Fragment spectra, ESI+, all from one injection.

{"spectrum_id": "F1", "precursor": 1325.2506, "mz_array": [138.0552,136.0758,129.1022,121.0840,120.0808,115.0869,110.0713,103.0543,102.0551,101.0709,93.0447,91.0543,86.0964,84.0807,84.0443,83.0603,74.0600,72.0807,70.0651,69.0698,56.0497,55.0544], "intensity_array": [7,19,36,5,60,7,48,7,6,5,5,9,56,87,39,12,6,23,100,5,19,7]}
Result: Fragments with one fitting formula: 138.0552 C7H8NO2+, 136.0758 C8H10NO+, 129.1022 C6H13N2O+, 115.0869 C5H11N2O+, 110.0713 C5H8N3+, 103.0543 C8H7+, 102.0551 C4H8NO2+, 101.0709 C4H9N2O+, 93.0447 C5H5N2+, 91.0543 C7H7+, 86.0964 C5H12N+, 84.0807 C5H10N+, 84.0443 C4H6NO+, 83.0603 C4H7N2+, 74.0600 C3H8NO+, 72.0807 C4H10N+, 70.0651 C4H8N+, 56.0497 C3H6N+, 55.0544 C4H7+. Possible markers: 136.0758 (tyrosine immonium), 110.0713 (histidine immonium), 86.0964 (leucine or isoleucine immonium). RT = 5.3 min

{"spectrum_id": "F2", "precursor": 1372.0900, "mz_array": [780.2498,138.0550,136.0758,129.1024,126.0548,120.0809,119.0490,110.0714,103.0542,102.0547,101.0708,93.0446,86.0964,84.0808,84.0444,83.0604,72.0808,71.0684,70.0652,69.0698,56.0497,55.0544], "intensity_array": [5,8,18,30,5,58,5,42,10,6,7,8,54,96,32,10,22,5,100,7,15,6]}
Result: Fragments with one fitting formula: 138.0550 C7H8NO2+, 136.0758 C8H10NO+, 129.1024 C6H13N2O+, 126.0548 C6H8NO2+, 110.0714 C5H8N3+, 103.0542 C8H7+, 102.0547 C4H8NO2+, 101.0708 C4H9N2O+, 93.0446 C5H5N2+, 86.0964 C5H12N+, 84.0808 C5H10N+, 84.0444 C4H6NO+, 83.0604 C4H7N2+, 72.0808 C4H10N+, 70.0652 C4H8N+, 69.0698 C5H9+, 56.0497 C3H6N+, 55.0544 C4H7+. Possible markers: 136.0758 (tyrosine immonium), 110.0714 (histidine immonium), 86.0964 (leucine or isoleucine immonium). RT = 5.3 min

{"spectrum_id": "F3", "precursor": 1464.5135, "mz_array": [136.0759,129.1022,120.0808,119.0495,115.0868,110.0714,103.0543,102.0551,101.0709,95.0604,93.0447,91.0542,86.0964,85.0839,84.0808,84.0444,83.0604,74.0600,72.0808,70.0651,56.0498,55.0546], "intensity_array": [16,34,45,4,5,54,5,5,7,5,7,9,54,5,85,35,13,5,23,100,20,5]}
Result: Fragments with one fitting formula: 136.0759 C8H10NO+, 129.1022 C6H13N2O+, 110.0714 C5H8N3+, 103.0543 C8H7+, 102.0551 C4H8NO2+, 101.0709 C4H9N2O+, 93.0447 C5H5N2+, 91.0542 C7H7+, 86.0964 C5H12N+, 84.0808 C5H10N+, 84.0444 C4H6NO+, 83.0604 C4H7N2+, 72.0808 C4H10N+, 70.0651 C4H8N+, 56.0498 C3H6N+, 55.0546 C4H7+. Possible markers: 136.0759 (tyrosine immonium), 110.0714 (histidine immonium), 86.0964 (leucine or isoleucine immonium). RT = 5.3 min

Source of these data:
Species: Mus musculus
Acquired on: Q Exactive
Material: blood serum
Extract: 70% methanol
Project: BAAT knockout mouse metabolome
